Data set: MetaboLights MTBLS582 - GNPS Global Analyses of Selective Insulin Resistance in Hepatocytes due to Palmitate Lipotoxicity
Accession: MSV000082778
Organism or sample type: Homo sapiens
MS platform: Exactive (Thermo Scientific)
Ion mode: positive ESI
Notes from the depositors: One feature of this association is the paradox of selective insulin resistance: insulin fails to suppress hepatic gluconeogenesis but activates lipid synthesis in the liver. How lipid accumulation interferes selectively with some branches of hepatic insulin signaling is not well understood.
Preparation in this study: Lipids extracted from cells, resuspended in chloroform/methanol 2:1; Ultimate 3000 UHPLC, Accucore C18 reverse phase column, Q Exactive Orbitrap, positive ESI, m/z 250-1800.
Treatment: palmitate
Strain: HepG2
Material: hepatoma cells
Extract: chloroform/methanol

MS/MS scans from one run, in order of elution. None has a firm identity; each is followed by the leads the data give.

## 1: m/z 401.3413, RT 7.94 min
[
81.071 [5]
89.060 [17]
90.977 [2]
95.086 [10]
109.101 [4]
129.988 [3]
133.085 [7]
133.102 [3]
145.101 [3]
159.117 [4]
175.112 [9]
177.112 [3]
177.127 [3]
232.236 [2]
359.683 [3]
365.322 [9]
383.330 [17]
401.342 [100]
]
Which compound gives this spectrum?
Fragment formulas: 365.322 C27H41+, 175.112 C12H15O+, 95.086 C7H11+. C27H45O2+; most likely C27H44O2 as [M+H]+. No structure assigned. Likely class: Steroids and steroid derivatives.
Candidates for C27H44O2 [M+H]+, with the chance of each: alfacalcidol, C=C1C(=CC=C2CCCC3(C)C2CCC3C(C)CCCC(C)C)CC(O)CC1O, p=0.22; 7-Oxocholesterol, CC(C)CCCC(C)C1CCC2C3C(=O)C=C4CC(O)CCC4(C)C3CCC12C, p=0.10; CC(C)CCCC(C)C1CCC2C3C(C=O)=C4CC(O)CCC4(C)C3CCC12C, p=0.06; not listed, p=0.62

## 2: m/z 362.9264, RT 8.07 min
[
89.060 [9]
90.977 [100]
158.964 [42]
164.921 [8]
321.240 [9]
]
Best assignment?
Probably not a sample metabolite as such: salt cluster ion, C5H5O10Na6+.

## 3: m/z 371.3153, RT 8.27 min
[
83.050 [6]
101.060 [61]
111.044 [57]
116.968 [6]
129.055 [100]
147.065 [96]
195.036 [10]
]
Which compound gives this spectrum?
Fragments: 147.065 C6H11O4+, 129.055 C6H9O3+, 111.044 C6H7O2+, 101.060 C5H9O2+, 83.050 C5H7O+. Tentatively Di(2-ethylhexyl) adipate, CCCCC(CC)COC(=O)CCCCC(=O)OCC(CC)CCCC (C22H42O4, [M+H]+). Likely class: Fatty Acyls.
Candidates for C22H42O4 [M+H]+, with the chance of each: Di(2-ethylhexyl) adipate, CCCCC(CC)COC(=O)CCCCC(=O)OCC(CC)CCCC, p=0.53; bis(2,2,4-trimethylpentyl) hexanedioate, CC(C)CC(C)(C)COC(=O)CCCCC(=O)OCC(C)(C)CC(C)C, p=0.05; Dioctyl adipate, CCCCCCCCOC(=O)CCCCC(=O)OCCCCCCCC, p=0.04; not listed, p=0.38

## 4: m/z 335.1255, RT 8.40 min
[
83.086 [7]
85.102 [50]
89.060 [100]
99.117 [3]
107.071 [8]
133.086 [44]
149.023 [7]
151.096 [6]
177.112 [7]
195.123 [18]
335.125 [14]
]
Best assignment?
Tentative composition C19H20NaO4+. Another ion of the same compound would help confirm this.

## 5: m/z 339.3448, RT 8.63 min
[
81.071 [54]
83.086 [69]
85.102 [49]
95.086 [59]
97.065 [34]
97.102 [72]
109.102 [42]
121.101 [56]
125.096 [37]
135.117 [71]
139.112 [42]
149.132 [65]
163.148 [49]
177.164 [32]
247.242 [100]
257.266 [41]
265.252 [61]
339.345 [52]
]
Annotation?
The ion is C22H44NO+. What was isolated is the M+1 isotope of that ion.

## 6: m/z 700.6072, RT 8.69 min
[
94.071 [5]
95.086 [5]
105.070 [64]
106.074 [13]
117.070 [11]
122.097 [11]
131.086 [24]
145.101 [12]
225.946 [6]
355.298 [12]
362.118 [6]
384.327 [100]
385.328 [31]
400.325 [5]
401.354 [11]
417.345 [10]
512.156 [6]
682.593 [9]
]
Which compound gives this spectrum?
Low-mass fragments fit 131.086 C10H11+, 122.097 C8H12N+, 117.070 C9H9+, 105.070 C8H9+, 95.086 C7H11+.

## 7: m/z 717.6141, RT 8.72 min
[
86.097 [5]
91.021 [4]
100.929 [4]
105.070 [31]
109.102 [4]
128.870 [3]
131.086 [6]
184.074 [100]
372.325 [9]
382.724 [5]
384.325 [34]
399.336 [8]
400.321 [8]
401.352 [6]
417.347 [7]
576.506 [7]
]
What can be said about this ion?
Low-mass fragments fit 131.086 C10H11+, 105.070 C8H9+.

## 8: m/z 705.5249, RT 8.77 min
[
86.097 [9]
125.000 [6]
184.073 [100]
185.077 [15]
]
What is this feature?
Probably PC 30:1, C38H74NO8P, as [M+H]+. What was isolated is the M+1 isotope of that ion.

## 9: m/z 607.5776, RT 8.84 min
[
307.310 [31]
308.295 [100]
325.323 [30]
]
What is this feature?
Tentative composition C38H75N2O3+.

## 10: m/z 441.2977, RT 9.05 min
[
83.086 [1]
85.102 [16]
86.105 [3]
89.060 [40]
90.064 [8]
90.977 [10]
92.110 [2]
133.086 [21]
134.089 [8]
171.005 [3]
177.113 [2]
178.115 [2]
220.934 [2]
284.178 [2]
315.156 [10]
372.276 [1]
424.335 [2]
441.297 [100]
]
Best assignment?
[M+Na]+ of C26H42O4; a weak lead is Diisononyl phthalate, CC(C)CCCCCCOC(=O)c1ccccc1C(=O)OCCCCCCC(C)C or something close to it.
Candidates for C26H42O4 [M+Na]+, with the chance of each: Diisononyl phthalate, CC(C)CCCCCCOC(=O)c1ccccc1C(=O)OCCCCCCC(C)C, p=0.12; not listed, p=0.88

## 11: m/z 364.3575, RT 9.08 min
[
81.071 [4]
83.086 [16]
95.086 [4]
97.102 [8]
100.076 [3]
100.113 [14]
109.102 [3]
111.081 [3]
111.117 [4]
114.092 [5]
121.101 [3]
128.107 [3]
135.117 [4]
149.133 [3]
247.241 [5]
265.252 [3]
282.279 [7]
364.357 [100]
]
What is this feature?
C24H46NO+; most likely C24H45NO as [M+H]+. No structure assigned.

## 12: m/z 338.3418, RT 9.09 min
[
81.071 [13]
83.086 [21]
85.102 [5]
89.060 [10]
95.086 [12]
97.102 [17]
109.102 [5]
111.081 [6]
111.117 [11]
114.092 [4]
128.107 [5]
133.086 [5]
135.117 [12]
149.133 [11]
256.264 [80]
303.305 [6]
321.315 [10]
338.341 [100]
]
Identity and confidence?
C22H44NO+; most likely C22H43NO as [M+H]+. No structure assigned. This scan alone may not settle the call.

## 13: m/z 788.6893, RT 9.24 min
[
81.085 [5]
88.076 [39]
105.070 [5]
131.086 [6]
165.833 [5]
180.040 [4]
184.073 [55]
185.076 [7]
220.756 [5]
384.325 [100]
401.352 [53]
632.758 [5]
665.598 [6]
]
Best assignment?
Low-mass fragments fit 131.086 C10H11+, 88.076 C4H10NO+.

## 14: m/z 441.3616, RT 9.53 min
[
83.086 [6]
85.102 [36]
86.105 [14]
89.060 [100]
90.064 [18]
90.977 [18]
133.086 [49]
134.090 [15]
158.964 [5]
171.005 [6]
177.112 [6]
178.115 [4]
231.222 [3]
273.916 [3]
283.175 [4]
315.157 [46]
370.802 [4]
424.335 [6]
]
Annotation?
C22H50NO7+; most likely C22H46O7 as [M+NH4]+. No structure assigned. Likely class: Organooxygen compounds. What was isolated is the M+1 isotope of that ion.

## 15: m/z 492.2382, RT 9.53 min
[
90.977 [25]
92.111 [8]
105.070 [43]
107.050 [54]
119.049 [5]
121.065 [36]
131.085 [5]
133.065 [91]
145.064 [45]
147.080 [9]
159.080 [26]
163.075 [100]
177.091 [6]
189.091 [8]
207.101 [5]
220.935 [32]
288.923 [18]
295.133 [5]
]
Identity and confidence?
Low-mass fragments fit 107.050 C7H7O+, 105.070 C8H9+.

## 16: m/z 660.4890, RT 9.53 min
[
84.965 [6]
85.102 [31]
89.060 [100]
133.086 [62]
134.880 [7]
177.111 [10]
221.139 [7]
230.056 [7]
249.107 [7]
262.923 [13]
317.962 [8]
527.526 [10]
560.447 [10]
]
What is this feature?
Tentative composition C32H70NO12+. The call may need more than this one scan.

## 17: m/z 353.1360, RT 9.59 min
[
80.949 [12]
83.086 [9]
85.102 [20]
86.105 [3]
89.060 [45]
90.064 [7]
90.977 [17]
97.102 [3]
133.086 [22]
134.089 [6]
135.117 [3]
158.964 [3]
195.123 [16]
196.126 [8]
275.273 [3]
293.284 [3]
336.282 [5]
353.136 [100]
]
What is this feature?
Low-mass fragments fit 133.086 C6H13O3+, 97.102 C7H13+, 89.060 C4H9O2+, 85.102 C6H13+, 83.086 C6H11+. Possible markers: 133.086 (polyethylene glycol unit), 89.060 (polyethylene glycol unit).

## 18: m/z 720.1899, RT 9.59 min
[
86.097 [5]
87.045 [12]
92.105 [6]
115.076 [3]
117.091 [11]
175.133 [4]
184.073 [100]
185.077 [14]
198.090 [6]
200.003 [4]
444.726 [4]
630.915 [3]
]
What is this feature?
Low-mass fragments fit 117.091 C6H13O2+, 87.045 C4H7O2+, 86.097 C5H12N+.

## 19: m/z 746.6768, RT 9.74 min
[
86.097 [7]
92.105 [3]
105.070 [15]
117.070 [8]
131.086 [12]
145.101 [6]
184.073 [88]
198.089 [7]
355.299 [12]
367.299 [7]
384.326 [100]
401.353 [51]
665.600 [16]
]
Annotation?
Low-mass fragments fit 131.086 C10H11+, 117.070 C9H9+, 105.070 C8H9+, 86.097 C5H12N+.

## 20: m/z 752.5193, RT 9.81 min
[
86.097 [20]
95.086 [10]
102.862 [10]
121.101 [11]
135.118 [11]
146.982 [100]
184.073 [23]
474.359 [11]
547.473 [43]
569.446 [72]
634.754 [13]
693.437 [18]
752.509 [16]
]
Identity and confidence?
Peaks explained: 146.982 C2H5NaO4P+, 135.118 C10H15+, 86.097 C5H12N+. The ion is C40H76NNaO8P+. Likely class: Glycerophospholipids.

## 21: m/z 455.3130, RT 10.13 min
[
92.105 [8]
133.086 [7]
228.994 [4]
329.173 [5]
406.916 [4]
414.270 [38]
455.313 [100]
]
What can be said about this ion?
Tentative composition C27H44NaO4+. Another ion of the same compound would help confirm this.

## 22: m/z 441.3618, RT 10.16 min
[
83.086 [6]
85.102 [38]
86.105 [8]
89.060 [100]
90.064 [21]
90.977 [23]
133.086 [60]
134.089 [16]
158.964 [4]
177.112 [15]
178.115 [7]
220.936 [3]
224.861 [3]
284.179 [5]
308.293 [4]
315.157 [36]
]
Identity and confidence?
C22H50NO7+; most likely C22H46O7 as [M+NH4]+. No structure assigned. Likely class: Organooxygen compounds. What was isolated is the M+1 isotope of that ion.

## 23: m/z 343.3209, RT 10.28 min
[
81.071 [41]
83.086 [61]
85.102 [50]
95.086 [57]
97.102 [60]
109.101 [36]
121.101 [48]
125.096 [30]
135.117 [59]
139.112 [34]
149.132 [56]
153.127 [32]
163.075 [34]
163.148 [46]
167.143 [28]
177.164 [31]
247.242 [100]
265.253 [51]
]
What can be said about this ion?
C21H43O3+; most likely C21H42O3 as [M+H]+. No structure assigned. Likely class: Fatty Acyls.

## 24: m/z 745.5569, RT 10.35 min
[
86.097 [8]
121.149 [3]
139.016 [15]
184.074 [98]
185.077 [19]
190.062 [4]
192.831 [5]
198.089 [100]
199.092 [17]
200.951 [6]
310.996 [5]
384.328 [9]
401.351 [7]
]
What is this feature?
Tentative composition C41H79NO8P+.

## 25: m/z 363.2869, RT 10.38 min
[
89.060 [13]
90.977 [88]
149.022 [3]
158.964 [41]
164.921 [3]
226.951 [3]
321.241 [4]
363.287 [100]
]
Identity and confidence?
The ion is C21H40NaO3+. Another ion of the same compound would help confirm this. Some main peaks are unassigned, so the spectrum may be mixed.
